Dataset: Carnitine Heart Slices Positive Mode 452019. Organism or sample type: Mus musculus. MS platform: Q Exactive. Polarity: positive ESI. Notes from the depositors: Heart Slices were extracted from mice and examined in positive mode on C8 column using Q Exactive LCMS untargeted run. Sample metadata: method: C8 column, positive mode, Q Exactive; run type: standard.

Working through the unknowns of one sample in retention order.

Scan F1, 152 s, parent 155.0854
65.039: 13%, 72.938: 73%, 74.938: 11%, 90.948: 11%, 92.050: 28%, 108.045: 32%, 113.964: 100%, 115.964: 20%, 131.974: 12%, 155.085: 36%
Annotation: The ion is C12H11+. Possibly formed in the source. Much of the strong signal is not assigned to this ion.

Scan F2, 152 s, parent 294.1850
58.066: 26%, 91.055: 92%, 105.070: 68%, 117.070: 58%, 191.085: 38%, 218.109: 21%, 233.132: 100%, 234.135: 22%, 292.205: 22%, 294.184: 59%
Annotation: Likely Amitriptylinoxide, C[N+](C)([O-])CCC=C1c2ccccc2CCc2ccccc21 (C20H23NO, [M+H]+).
Possible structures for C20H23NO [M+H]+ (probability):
Amitriptylinoxide, C[N+](C)([O-])CCC=C1c2ccccc2CCc2ccccc21: 82%
something else: 18%

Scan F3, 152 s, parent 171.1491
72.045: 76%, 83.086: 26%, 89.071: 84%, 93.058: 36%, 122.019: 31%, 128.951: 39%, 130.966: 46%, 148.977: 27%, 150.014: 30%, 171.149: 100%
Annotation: Assigned ions: 89.071 C3H9N2O+, 83.086 C6H11+, 72.045 C3H6NO+. Likely formula C9H18N2O ([M+H]+, ion C9H19N2O+).

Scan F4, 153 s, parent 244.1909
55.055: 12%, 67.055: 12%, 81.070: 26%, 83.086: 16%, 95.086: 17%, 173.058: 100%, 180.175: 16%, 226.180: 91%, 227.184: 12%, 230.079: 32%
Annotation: Losses from the precursor: H2O to 226.180, CH2O2 + H2O to 180.175. Main product ions: 226.180 C13H24NO2+, 95.086 C7H11+, 81.070 C6H9+. The ion is C13H26NO3+.

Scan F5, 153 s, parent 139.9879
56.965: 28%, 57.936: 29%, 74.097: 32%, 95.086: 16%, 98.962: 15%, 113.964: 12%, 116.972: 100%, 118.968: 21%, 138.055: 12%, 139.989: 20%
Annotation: Likely inorganic or metal-containing ion. This scan alone may not settle the call.

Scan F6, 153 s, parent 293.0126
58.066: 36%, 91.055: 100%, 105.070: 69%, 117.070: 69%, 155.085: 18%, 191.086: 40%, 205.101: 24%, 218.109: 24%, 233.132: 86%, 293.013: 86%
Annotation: Likely sulfamethizole, Cc1nnc(NS(=O)(=O)c2ccc(N)cc2)s1 (C9H10N4O2S2, [M+Na]+). Another ion of the same compound would help confirm this.

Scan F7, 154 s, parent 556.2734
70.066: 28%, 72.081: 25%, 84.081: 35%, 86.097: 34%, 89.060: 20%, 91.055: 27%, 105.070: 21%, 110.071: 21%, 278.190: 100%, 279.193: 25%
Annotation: Small ions: 91.055 C7H7+, 86.097 C5H12N+, 84.081 C5H10N+. Often a marker: 91.055 (benzyl or tropylium), 86.097 (leucine or isoleucine immonium), 84.081 (lysine or pipecolate immonium); isomers are possible. No formula scored well. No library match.

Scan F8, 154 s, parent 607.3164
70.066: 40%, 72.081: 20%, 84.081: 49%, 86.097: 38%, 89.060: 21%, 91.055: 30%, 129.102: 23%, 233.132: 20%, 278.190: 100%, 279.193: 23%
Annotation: Small ions: 91.055 C7H7+, 86.097 C5H12N+, 84.081 C5H10N+. Often a marker: 91.055 (benzyl or tropylium), 86.097 (leucine or isoleucine immonium), 84.081 (lysine or pipecolate immonium); isomers are possible. No formula scored well. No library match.

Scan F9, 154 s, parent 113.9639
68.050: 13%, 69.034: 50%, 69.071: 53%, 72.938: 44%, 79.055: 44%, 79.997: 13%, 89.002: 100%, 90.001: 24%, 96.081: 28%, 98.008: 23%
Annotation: No formula scored well. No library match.

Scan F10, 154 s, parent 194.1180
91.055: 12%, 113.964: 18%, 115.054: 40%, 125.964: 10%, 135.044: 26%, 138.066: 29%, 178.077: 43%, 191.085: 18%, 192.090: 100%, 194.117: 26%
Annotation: Losses from the precursor: C3H9N to 135.044. Tentative composition C11H16NO2+.

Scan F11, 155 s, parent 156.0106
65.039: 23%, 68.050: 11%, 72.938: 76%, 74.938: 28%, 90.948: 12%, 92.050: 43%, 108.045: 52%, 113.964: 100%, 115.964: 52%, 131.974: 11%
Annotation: Losses from the precursor: C3H6 to 113.964. Fragments: 113.964 C3NO2S+, 108.045 C6H6NO+, 92.050 C6H6N+, 68.050 C4H6N+, 65.039 C5H5+. Likely formula C6H5NO2S ([M+H]+, ion C6H6NO2S+).

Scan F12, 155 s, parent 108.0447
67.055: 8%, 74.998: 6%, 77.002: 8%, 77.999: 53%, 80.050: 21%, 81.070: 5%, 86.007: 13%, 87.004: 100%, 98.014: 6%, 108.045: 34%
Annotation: Losses from the precursor: CO to 80.050. Tentative composition C6H6NO+. Possibly formed in the source. Much of the strong signal is not assigned to this ion.

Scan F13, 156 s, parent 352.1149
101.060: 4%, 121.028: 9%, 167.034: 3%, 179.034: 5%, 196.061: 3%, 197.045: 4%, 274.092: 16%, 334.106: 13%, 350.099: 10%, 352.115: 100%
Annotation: The ion is C18H19NNaO5+. Another ion of the same compound would help confirm this.

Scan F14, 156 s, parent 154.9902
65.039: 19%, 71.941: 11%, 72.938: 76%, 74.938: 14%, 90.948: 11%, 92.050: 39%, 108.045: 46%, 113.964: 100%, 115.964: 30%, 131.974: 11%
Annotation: Likely iron adduct ion: FeC4H7N2O+. This scan alone may not settle the call.

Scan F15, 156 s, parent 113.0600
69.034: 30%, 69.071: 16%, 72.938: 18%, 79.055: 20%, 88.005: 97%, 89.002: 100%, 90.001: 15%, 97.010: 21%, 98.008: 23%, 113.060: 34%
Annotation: Losses from the precursor: CO2 to 69.071. Tentative composition C6H9O2+. Possibly formed in the source. Much of the strong signal is not assigned to this ion.
